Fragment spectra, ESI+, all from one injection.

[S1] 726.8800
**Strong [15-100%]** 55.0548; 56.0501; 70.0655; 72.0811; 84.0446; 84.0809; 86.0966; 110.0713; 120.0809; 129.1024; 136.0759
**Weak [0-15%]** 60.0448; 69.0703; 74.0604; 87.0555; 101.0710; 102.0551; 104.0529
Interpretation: Small ions: 136.0759 C8H10NO+, 129.1024 C6H13N2O+, 120.0809 C8H10N+, 110.0713 C5H8N3+, 102.0551 C4H8NO2+, 101.0710 C4H9N2O+, 87.0555 C3H7N2O+, 86.0966 C5H12N+, 84.0809 C5H10N+, 84.0446 C4H6NO+, 74.0604 C3H8NO+, 72.0811 C4H10N+, 70.0655 C4H8N+, 69.0703 C5H9+, 60.0448 C2H6NO+, 56.0501 C3H6N+, 55.0548 C4H7+. Often a marker: 136.0759 (tyrosine immonium), 120.0809 (phenylalanine immonium), 110.0713 (histidine immonium); isomers are possible. No confident formula. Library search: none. Elutes at 5.1 min.

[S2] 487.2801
**Strong [15-100%]** 148.9978 [C2H7NaO4P+]; 339.2901 [C21H39O3+]; 487.2807 [precursor]
**Weak [0-15%]** 81.0702 [C6H9+]; 91.9313; 95.0860 [C7H11+]; 223.0348 [C5H13NaO6P+]; 341.8838; 382.2658; 406.7741
Interpretation: Tentatively CCCCCCCCC=CCCCCCCCC(=O)OCC(O)COP(=O)(O)OCC or a related isomer (C23H45O7P, [M+Na]+). Likely class: Glycerophospholipids. Confidence 0.51. Elutes at 8.4 min.
Ranked candidates for C23H45O7P [M+Na]+: CCCCCCCCC=CCCCCCCCC(=O)OCC(O)COP(=O)(OC)OC, p=0.30; CCCCCCCCC=CCCCCCCCC(=O)OCC(O)COP(=O)(O)OCC, p=0.25; CCCCCCCCC=CCCCCCCCC(=O)OC(CO)COP(=O)(OC)OC (in silico), p=0.04; other, p=0.41

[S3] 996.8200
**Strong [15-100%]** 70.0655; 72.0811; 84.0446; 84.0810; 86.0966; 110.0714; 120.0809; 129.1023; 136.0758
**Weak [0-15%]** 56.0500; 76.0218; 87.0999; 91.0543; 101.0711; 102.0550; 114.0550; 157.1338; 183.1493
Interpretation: Small ions: 157.1338 C8H17N2O+, 136.0758 C8H10NO+, 129.1023 C6H13N2O+, 120.0809 C8H10N+, 110.0714 C5H8N3+, 102.0550 C4H8NO2+, 101.0711 C4H9N2O+, 86.0966 C5H12N+, 84.0810 C5H10N+, 84.0446 C4H6NO+, 72.0811 C4H10N+, 70.0655 C4H8N+, 56.0500 C3H6N+. Often a marker: 136.0758 (tyrosine immonium), 120.0809 (phenylalanine immonium), 110.0714 (histidine immonium); isomers are possible. No confident formula. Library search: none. Elutes at 5.3 min.

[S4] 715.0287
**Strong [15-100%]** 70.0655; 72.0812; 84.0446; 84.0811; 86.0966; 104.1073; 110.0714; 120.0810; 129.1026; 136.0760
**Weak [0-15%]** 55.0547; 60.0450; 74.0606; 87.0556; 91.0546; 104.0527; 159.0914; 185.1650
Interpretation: Small ions: 159.0914 C10H11N2+, 136.0760 C8H10NO+, 129.1026 C6H13N2O+, 120.0810 C8H10N+, 110.0714 C5H8N3+, 104.1073 C5H14NO+, 91.0546 C7H7+, 87.0556 C3H7N2O+, 86.0966 C5H12N+, 84.0811 C5H10N+, 84.0446 C4H6NO+, 74.0606 C3H8NO+, 72.0812 C4H10N+, 70.0655 C4H8N+, 60.0450 C2H6NO+, 55.0547 C4H7+. Often a marker: 136.0760 (tyrosine immonium), 120.0810 (phenylalanine immonium), 110.0714 (histidine immonium); isomers are possible. No confident formula. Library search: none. Elutes at 5.9 min.

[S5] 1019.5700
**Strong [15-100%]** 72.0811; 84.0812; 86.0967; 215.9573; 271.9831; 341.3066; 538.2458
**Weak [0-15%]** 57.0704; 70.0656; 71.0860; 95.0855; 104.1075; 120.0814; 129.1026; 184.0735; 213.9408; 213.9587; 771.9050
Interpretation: Small ions: 129.1026 C6H13N2O+, 120.0814 C8H10N+, 104.1075 C5H14NO+, 95.0855 C7H11+, 86.0967 C5H12N+, 84.0812 C5H10N+, 72.0811 C4H10N+, 71.0860 C5H11+, 70.0656 C4H8N+, 57.0704 C4H9+. Often a marker: 84.0812 (lysine or pipecolate immonium); isomers are possible. No confident formula. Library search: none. Elutes at 6.8 min.

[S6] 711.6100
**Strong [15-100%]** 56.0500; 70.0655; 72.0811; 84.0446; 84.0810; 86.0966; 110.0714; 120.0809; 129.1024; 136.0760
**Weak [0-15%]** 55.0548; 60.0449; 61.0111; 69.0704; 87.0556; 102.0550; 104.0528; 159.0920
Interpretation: Small ions: 159.0920 C10H11N2+, 136.0760 C8H10NO+, 129.1024 C6H13N2O+, 120.0809 C8H10N+, 110.0714 C5H8N3+, 102.0550 C4H8NO2+, 87.0556 C3H7N2O+, 86.0966 C5H12N+, 84.0810 C5H10N+, 84.0446 C4H6NO+, 72.0811 C4H10N+, 70.0655 C4H8N+, 69.0704 C5H9+, 60.0449 C2H6NO+, 56.0500 C3H6N+, 55.0548 C4H7+. Often a marker: 136.0760 (tyrosine immonium), 120.0809 (phenylalanine immonium), 110.0714 (histidine immonium); isomers are possible. No confident formula. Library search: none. Elutes at 4.9 min.

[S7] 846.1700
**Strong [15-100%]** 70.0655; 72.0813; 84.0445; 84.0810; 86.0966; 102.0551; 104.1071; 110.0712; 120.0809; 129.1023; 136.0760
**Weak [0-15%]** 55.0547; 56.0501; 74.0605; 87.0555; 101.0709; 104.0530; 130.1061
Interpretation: Small ions: 136.0760 C8H10NO+, 129.1023 C6H13N2O+, 120.0809 C8H10N+, 110.0712 C5H8N3+, 104.1071 C5H14NO+, 102.0551 C4H8NO2+, 101.0709 C4H9N2O+, 87.0555 C3H7N2O+, 86.0966 C5H12N+, 84.0810 C5H10N+, 84.0445 C4H6NO+, 74.0605 C3H8NO+, 72.0813 C4H10N+, 70.0655 C4H8N+, 56.0501 C3H6N+, 55.0547 C4H7+. Often a marker: 136.0760 (tyrosine immonium), 120.0809 (phenylalanine immonium), 110.0712 (histidine immonium); isomers are possible. No confident formula. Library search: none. Elutes at 6.1 min.

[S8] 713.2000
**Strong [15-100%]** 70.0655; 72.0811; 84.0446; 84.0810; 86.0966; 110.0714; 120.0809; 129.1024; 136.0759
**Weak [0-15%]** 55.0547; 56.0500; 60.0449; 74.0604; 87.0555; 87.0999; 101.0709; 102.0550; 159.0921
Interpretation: Small ions: 159.0921 C10H11N2+, 136.0759 C8H10NO+, 129.1024 C6H13N2O+, 120.0809 C8H10N+, 110.0714 C5H8N3+, 102.0550 C4H8NO2+, 101.0709 C4H9N2O+, 87.0555 C3H7N2O+, 86.0966 C5H12N+, 84.0810 C5H10N+, 84.0446 C4H6NO+, 74.0604 C3H8NO+, 72.0811 C4H10N+, 70.0655 C4H8N+, 60.0449 C2H6NO+, 56.0500 C3H6N+, 55.0547 C4H7+. Often a marker: 136.0759 (tyrosine immonium), 120.0809 (phenylalanine immonium), 110.0714 (histidine immonium); isomers are possible. Formula candidates: C25H37N4O20+ 0.45. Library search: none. Elutes at 4.8 min.

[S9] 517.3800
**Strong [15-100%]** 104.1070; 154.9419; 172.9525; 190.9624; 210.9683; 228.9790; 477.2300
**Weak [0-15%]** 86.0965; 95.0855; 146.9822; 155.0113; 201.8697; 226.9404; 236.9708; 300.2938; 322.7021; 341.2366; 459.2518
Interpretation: Small ions: 104.1070 C5H14NO+, 86.0965 C5H12N+. Often a marker: 104.1070 (choline); isomers are possible. No confident formula. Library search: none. Elutes at 7.0 min.

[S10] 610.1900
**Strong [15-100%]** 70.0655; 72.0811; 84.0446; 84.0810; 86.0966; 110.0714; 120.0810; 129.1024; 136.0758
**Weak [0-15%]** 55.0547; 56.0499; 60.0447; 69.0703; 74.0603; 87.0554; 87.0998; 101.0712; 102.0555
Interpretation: Small ions: 136.0758 C8H10NO+, 129.1024 C6H13N2O+, 120.0810 C8H10N+, 110.0714 C5H8N3+, 102.0555 C4H8NO2+, 86.0966 C5H12N+, 84.0810 C5H10N+, 84.0446 C4H6NO+, 74.0603 C3H8NO+, 72.0811 C4H10N+, 70.0655 C4H8N+, 56.0499 C3H6N+, 55.0547 C4H7+. Often a marker: 136.0758 (tyrosine immonium), 120.0810 (phenylalanine immonium), 110.0714 (histidine immonium); isomers are possible. No confident formula. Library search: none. Elutes at 4.5 min.

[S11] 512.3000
**Strong [15-100%]** 57.0703 [C4H9+]; 71.0859 [C5H11+]; 88.0396 [C3H6NO2+]; 95.0859 [C7H11+]; 104.1072 [C5H14NO+]; 106.0500 [C3H8NO3+]; 155.0107 [C3H8O5P+]; 184.0737 [C5H15NO4P+]; 185.0772; 273.9783; 327.2902 [C20H39O3+]; 341.3051 [C21H41O3+]
**Weak [0-15%]** 62.0604 [C2H8NO+]; 85.1013 [C6H13+]; 86.0967 [C5H12N+]; 98.9843 [H4O4P+]; 217.9535; 407.2562 [C20H40O6P+]
Interpretation: A weak lead: LPS 17:0, C23H46NO9P, [M+H]+. Confidence 0.55. Elutes at 6.8 min.

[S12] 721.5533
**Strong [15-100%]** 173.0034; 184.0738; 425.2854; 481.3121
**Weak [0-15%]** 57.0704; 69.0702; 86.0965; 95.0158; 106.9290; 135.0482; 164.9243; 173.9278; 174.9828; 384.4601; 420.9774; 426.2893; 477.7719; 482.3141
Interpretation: Small ions: 86.0965 C5H12N+, 69.0702 C5H9+. No confident formula. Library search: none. Elutes at 8.4 min.

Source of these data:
Organism: Mus musculus
MS platform: Q Exactive
Study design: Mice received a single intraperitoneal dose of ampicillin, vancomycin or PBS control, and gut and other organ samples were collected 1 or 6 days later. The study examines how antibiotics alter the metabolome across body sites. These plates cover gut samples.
Material: colon
Method: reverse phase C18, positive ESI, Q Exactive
Extract: methanol-water (1:1)
Project: ABX 3D Mouse Plates 1-16
